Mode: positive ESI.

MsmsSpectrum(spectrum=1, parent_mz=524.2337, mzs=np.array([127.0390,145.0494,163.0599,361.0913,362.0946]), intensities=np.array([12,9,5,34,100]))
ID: Likely formula C22H34O13 ([M+NH4]+, ion C22H38NO13+). tR 296 s.

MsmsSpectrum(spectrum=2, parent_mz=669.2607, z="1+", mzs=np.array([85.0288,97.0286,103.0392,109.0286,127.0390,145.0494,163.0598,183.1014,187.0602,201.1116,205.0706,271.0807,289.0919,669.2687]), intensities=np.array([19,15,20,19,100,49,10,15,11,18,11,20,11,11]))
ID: Ranked ion formulas (unconfirmed): C28H45O18+, score 0.88. The first would be C28H44O18 as [M+H]+. Under C28H45O18+: fragment formulas: 289.0919 C12H17O8+, 271.0807 C12H15O7+, 205.0706 C8H13O6+, 201.1116 C10H17O4+, 187.0602 C8H11O5+, 183.1014 C10H15O3+, 163.0598 C6H11O5+, 109.0286 C6H5O2+, 103.0392 C4H7O3+, 97.0286 C5H5O2+, 85.0288 C4H5O2+. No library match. tR 301 s.

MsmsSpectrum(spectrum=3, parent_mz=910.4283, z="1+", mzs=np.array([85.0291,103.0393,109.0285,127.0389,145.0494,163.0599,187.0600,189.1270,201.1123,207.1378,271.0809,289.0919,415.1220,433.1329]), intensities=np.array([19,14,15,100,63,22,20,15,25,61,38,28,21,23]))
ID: Fragments with one fitting formula: 109.0285 C6H5O2+, 103.0393 C4H7O3+, 85.0291 C4H5O2+. No formula scored well. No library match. tR 300 s.

MsmsSpectrum(spectrum=4, parent_mz=755.3130, z="1+", mzs=np.array([107.0856,109.0285,121.1007,127.0388,133.1010,137.0959,149.1323,173.1324,191.1429,207.0651,209.1542,231.0472,282.0966]), intensities=np.array([5,9,4,15,70,31,8,5,100,24,9,4,5]), annotation=["C8H11+","C6H5O2+","C9H13+","","C10H13+","C9H13O+","C11H17+","C13H17+","C13H19O+","C11H11O4+","C13H21O2+","",""])
ID: Best ion formula, uncertain: C36H51O17+. This ion alone may not settle the call. tR 301 s.

MsmsSpectrum(spectrum=5, parent_mz=433.1344, z="1+", mzs=np.array([81.0340,85.0289,99.0442,109.0286,127.0389,145.0496,187.0597,271.0594]), intensities=np.array([9,9,7,14,51,6,12,100]), annotation=["C5H5O+","C4H5O2+","C5H7O2+","C6H5O2+","","","C8H11O5+","C15H11O5+"])
ID: [M+H]+ of C18H24O12; probably Licoagroside B, Cc1occc(=O)c1OC1OC(COC(=O)CC(C)(O)CC(=O)O)C(O)C(O)C1O or a near isomer. tR 293 s.
Ranked candidates for C18H24O12 [M+H]+: Licoagroside B, Cc1occc(=O)c1OC1OC(COC(=O)CC(C)(O)CC(=O)O)C(O)C(O)C1O 40% | other 60%

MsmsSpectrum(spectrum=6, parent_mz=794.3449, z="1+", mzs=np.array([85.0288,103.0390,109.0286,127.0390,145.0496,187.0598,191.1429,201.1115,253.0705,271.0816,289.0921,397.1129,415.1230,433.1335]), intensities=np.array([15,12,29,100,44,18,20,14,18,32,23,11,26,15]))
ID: Fragments with one fitting formula: 109.0286 C6H5O2+, 103.0390 C4H7O3+, 85.0288 C4H5O2+. No formula scored well. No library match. tR 302 s.

MsmsSpectrum(spectrum=7, parent_mz=893.4012, z="1+", mzs=np.array([85.0289,103.0393,109.0284,127.0389,145.0494,163.0595,187.0598,189.1270,201.1123,207.1378,271.0810,289.0909,415.1230,433.1337]), intensities=np.array([22,16,16,100,62,17,23,20,15,59,29,20,17,13]), annotation=["C4H5O2+","C4H7O3+","C6H5O2+","","","C6H11O5+","C8H11O5+","C13H17O+","C10H17O4+","C13H19O2+","C12H15O7+","C12H17O8+","C18H23O11+","C18H25O12+"])
ID: Best ion formula, uncertain: C41H65O21+. tR 301 s.

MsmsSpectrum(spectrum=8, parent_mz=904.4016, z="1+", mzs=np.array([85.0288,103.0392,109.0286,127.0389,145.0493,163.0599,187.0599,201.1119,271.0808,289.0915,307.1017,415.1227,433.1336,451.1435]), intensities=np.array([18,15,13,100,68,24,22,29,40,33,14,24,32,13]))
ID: Fragments with one fitting formula: 109.0286 C6H5O2+, 103.0392 C4H7O3+, 85.0288 C4H5O2+. No formula scored well. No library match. tR 296 s.

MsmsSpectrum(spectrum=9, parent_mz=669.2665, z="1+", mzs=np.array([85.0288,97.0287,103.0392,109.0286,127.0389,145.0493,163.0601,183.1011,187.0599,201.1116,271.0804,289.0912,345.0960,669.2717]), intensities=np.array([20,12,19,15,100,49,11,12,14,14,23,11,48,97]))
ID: Fragments with one fitting formula: 109.0286 C6H5O2+, 103.0392 C4H7O3+, 97.0287 C5H5O2+, 85.0288 C4H5O2+. Ranked ion formulas (unconfirmed): C39H41O10+, score 0.10. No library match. tR 289 s.

MsmsSpectrum(spectrum=10, parent_mz=466.1925, z="1+", mzs=np.array([69.0341,85.0288,87.0081,97.0287,99.0443,105.0184,109.0285,127.0389,145.0494,159.0285,189.0391,213.0390,231.0496,304.0529]), intensities=np.array([10,83,16,22,11,79,35,100,52,23,6,6,34,8]), annotation=["C4H5O+","C4H5O2+","C3H3O3+","C5H5O2+","C5H7O2+","C3H5O4+","C6H5O2+","","","C6H7O5+","C7H9O6+","C9H9O6+","C9H11O7+",""])
ID: Likely formula C19H28O12 ([M+NH4]+, ion C19H32NO12+). tR 293 s.

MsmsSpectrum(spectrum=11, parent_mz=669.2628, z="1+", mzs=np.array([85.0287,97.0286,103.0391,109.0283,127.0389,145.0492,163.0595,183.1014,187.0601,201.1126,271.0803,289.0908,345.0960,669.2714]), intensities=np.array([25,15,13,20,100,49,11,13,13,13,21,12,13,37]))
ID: Fragments with one fitting formula: 109.0283 C6H5O2+, 103.0391 C4H7O3+, 97.0286 C5H5O2+, 85.0287 C4H5O2+. Ranked ion formulas (unconfirmed): C28H45O18+, score 0.21. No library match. tR 292 s.

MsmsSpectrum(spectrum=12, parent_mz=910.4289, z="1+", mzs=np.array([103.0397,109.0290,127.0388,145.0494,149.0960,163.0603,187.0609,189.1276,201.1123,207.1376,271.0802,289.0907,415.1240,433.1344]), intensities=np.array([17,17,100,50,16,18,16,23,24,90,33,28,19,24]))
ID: Fragments with one fitting formula: 149.0960 C10H13O+, 109.0290 C6H5O2+, 103.0397 C4H7O3+. No formula scored well. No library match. tR 301 s.

MsmsSpectrum(spectrum=13, parent_mz=659.2910, z="1+", mzs=np.array([85.0291,107.0860,109.0290,127.0389,133.1010,137.0961,145.0489,147.1175,149.1326,173.1332,191.1428,209.1536,271.0808,289.0915]), intensities=np.array([10,8,10,37,57,34,19,7,10,8,100,10,8,7]), annotation=["C4H5O2+","C8H11+","C6H5O2+","","C10H13+","C9H13O+","","C11H15+","C11H17+","C13H17+","C13H19O+","C13H21O2+","C12H15O7+","C12H17O8+"])
ID: Likely formula C31H46O15 ([M+H]+, ion C31H47O15+). tR 299 s.

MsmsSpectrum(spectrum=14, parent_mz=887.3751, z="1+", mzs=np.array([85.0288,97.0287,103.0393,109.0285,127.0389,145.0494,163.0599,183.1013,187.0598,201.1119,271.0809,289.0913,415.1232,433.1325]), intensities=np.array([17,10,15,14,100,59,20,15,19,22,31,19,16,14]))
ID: Fragments with one fitting formula: 109.0285 C6H5O2+, 103.0393 C4H7O3+, 97.0287 C5H5O2+, 85.0288 C4H5O2+. No formula scored well. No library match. tR 296 s.

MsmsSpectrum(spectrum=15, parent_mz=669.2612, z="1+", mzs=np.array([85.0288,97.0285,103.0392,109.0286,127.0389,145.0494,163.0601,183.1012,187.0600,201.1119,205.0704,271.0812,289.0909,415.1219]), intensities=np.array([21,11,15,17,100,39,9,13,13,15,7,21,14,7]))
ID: Ranked ion formulas (unconfirmed): C28H45O18+, score 0.72. The first would be C28H44O18 as [M+H]+. Under C28H45O18+: fragment formulas: 415.1219 C18H23O11+, 289.0909 C12H17O8+, 271.0812 C12H15O7+, 205.0704 C8H13O6+, 201.1119 C10H17O4+, 187.0600 C8H11O5+, 183.1012 C10H15O3+, 163.0601 C6H11O5+, 109.0286 C6H5O2+, 103.0392 C4H7O3+, 97.0285 C5H5O2+, 85.0288 C4H5O2+. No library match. tR 293 s.

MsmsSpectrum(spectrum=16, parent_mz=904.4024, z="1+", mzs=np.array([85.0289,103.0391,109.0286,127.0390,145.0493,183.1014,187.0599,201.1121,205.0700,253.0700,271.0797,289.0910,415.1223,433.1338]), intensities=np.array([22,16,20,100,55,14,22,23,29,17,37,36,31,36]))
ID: Fragments with one fitting formula: 109.0286 C6H5O2+, 103.0391 C4H7O3+, 85.0289 C4H5O2+. No formula scored well. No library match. tR 288 s.

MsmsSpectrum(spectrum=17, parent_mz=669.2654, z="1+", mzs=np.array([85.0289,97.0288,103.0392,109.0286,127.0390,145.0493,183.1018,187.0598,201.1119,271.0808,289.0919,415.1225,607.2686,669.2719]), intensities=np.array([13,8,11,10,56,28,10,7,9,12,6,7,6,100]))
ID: Fragments with one fitting formula: 109.0286 C6H5O2+, 103.0392 C4H7O3+, 97.0288 C5H5O2+, 85.0289 C4H5O2+. Ranked ion formulas (unconfirmed): C32H46O13P+, score 0.13. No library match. tR 287 s.

MsmsSpectrum(spectrum=18, parent_mz=487.2181, z="1+", mzs=np.array([107.0857,127.0389,133.1011,135.0802,137.0959,149.1325,173.1323,191.1427,209.1535]), intensities=np.array([8,6,100,5,45,12,5,80,6]), annotation=["C8H11+","","C10H13+","C9H11O+","C9H13O+","C11H17+","C13H17+","C13H19O+","C13H21O2+"])
ID: Best ion formula, uncertain: C23H35O11+. This ion alone may not settle the call. tR 287 s.

MsmsSpectrum(spectrum=19, parent_mz=696.3599, z="1+", mzs=np.array([178.0862,224.0913,275.2000,386.1461,580.2738,678.3484]), intensities=np.array([40,100,8,6,15,6]), annotation=["C10H12NO2+","C11H14NO4+","C18H27O2+","C17H24NO9+","C27H43NNaO11+","C33H53NNaO12+"])
ID: Best ion formula, uncertain: C33H55NNaO13+. This ion alone may not settle the call. tR 298 s.

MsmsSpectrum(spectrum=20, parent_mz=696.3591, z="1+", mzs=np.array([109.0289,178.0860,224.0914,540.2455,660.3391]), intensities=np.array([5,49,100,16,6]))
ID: Ranked ion formulas (unconfirmed): C35H54NO13+, score 0.62. The first would be C35H50O13 as [M+NH4]+. Under C35H54NO13+: fragments: 660.3391 C35H50NO11+, 540.2455 C26H38NO11+, 224.0914 C11H14NO4+, 178.0860 C10H12NO2+, 109.0289 C6H5O2+. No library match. tR 292 s.

MsmsSpectrum(spectrum=21, parent_mz=659.2912, z="1+", mzs=np.array([85.0287,103.0392,109.0287,127.0388,133.1010,137.0959,145.0495,147.1168,149.1321,187.0601,191.1427,209.1531,271.0804,337.4164]), intensities=np.array([9,9,8,36,56,22,15,9,9,6,100,13,6,7]), annotation=["C4H5O2+","C4H7O3+","C6H5O2+","","C10H13+","C9H13O+","","C11H15+","C11H17+","C8H11O5+","C13H19O+","C13H21O2+","C12H15O7+",""])
ID: Likely formula C31H46O15 ([M+H]+, ion C31H47O15+). tR 297 s.

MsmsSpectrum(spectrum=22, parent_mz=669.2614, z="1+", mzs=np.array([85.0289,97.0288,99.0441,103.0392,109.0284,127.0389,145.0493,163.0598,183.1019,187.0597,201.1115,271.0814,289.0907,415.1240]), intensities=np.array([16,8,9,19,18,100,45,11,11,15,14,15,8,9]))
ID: Ranked ion formulas (unconfirmed): C28H45O18+, score 0.60. The first would be C28H44O18 as [M+H]+. Under C28H45O18+: main product ions: 415.1240 C18H23O11+, 289.0907 C12H17O8+, 271.0814 C12H15O7+, 201.1115 C10H17O4+, 187.0597 C8H11O5+, 183.1019 C10H15O3+, 163.0598 C6H11O5+, 109.0284 C6H5O2+, 103.0392 C4H7O3+, 99.0441 C5H7O2+, 97.0288 C5H5O2+, 85.0289 C4H5O2+. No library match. tR 294 s.

MsmsSpectrum(spectrum=23, parent_mz=669.2650, z="1+", mzs=np.array([85.0288,97.0286,103.0394,109.0285,127.0389,145.0493,163.0601,183.1018,187.0603,201.1111,271.0816,345.0961,415.1217,669.2675]), intensities=np.array([13,4,7,5,58,25,5,6,8,7,8,100,7,24]), annotation=["C4H5O2+","C5H5O2+","C4H7O3+","C6H5O2+","","","C6H11O5+","C10H15O3+","C8H11O5+","C10H17O4+","C12H15O7+","C18H17O7+","C18H23O11+","C34H41N2O12+ precursor"])
ID: Best ion formula, uncertain: C34H41N2O12+. This ion alone may not settle the call. tR 290 s.

MsmsSpectrum(spectrum=24, parent_mz=893.4022, z="1+", mzs=np.array([85.0288,103.0392,109.0287,127.0390,145.0496,149.0960,163.0595,187.0602,189.1269,201.1119,207.1377,271.0810,289.0917,415.1233]), intensities=np.array([15,12,13,85,46,27,15,19,27,16,100,22,14,11]), annotation=["C4H5O2+","C4H7O3+","C6H5O2+","","","C10H13O+","C6H11O5+","C8H11O5+","C13H17O+","C10H17O4+","C13H19O2+","C12H15O7+","C12H17O8+","C18H23O11+"])
ID: Best ion formula, uncertain: C41H65O21+. tR 302 s.

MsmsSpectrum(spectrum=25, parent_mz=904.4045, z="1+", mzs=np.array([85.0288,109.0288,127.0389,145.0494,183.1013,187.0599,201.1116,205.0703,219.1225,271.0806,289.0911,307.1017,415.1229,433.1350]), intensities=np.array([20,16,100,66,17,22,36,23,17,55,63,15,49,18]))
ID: Fragments with one fitting formula: 109.0288 C6H5O2+, 85.0288 C4H5O2+. No formula scored well. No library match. tR 292 s.

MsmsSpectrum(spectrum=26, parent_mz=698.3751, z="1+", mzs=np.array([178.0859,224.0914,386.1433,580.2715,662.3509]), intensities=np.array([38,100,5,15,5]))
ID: Ranked ion formulas (unconfirmed): C32H60NO13S+, score 0.29. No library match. tR 303 s.

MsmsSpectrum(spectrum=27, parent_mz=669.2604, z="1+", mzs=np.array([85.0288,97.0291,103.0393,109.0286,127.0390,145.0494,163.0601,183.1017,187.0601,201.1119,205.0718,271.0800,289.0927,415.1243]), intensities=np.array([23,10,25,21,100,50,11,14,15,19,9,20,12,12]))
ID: Ranked ion formulas (unconfirmed): C28H45O18+, score 0.89. The first would be C28H44O18 as [M+H]+. Under C28H45O18+: main product ions: 415.1243 C18H23O11+, 289.0927 C12H17O8+, 271.0800 C12H15O7+, 201.1119 C10H17O4+, 187.0601 C8H11O5+, 183.1017 C10H15O3+, 163.0601 C6H11O5+, 109.0286 C6H5O2+, 103.0393 C4H7O3+, 97.0291 C5H5O2+, 85.0288 C4H5O2+. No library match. tR 286 s.

MsmsSpectrum(spectrum=28, parent_mz=659.2910, z="1+", mzs=np.array([85.0289,103.0391,107.0858,109.0284,127.0391,133.1011,137.0962,145.0493,149.1324,173.1327,187.0598,191.1428,209.1537,271.0801]), intensities=np.array([11,7,9,6,44,73,32,18,8,8,7,100,14,9]), annotation=["C4H5O2+","C4H7O3+","C8H11+","C6H5O2+","","C10H13+","C9H13O+","","C11H17+","C13H17+","C8H11O5+","C13H19O+","C13H21O2+","C12H15O7+"])
ID: Likely formula C31H46O15 ([M+H]+, ion C31H47O15+). tR 302 s.

MsmsSpectrum(spectrum=29, parent_mz=764.2971, z="1+", mzs=np.array([81.0343,85.0288,97.0291,105.0188,109.0286,127.0390,145.0492,147.0293,213.0387,231.0495,273.0617,339.0719,357.0809,375.0929]), intensities=np.array([10,24,10,15,66,100,28,9,29,32,9,10,21,16]), annotation=["C5H5O+","C4H5O2+","C5H5O2+","C3H5O4+","C6H5O2+","","","C5H7O5+","C9H9O6+","C9H11O7+","","C15H15O9+","C15H17O10+","C15H19O11+"])
ID: Likely formula C33H46O19 ([M+NH4]+, ion C33H50NO19+). tR 294 s.

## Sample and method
Organism: Aechmea nudicaulis
MS platform: Orbitrap Fusion
Material: stem
Setting: botanical garden, adult live plants
Project: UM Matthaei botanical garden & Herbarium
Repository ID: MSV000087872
